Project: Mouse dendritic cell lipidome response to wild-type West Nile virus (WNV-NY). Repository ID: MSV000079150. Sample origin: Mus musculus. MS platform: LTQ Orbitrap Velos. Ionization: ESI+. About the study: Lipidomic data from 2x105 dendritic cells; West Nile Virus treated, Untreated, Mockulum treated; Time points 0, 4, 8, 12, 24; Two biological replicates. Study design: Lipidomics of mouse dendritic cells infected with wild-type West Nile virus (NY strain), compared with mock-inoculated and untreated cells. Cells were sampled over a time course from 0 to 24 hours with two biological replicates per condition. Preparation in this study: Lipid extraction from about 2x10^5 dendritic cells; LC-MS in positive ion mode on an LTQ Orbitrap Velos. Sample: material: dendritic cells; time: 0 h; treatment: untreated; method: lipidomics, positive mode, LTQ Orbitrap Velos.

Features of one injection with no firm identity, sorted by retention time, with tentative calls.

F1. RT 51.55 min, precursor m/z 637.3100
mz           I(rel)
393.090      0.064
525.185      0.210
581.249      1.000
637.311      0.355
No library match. Ranked ion formulas (unconfirmed): C29H49O15+ 0.35. Mass differences fit C4H8 to 581.249.

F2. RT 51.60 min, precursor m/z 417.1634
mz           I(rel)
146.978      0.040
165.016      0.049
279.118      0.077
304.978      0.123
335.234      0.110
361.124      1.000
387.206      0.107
Ion formula C19H31O6P2+; adduct and structure open. This scan alone may not settle the call. Some main peaks are unassigned, so the spectrum may be mixed.

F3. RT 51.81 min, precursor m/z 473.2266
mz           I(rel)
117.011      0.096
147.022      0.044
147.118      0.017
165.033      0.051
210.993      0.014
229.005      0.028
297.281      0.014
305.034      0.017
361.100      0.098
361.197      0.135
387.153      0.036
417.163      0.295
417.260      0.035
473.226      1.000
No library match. No formula scored well. Mass differences fit C4H8 to 417.163. Small ions: 147.118 C11H15+.
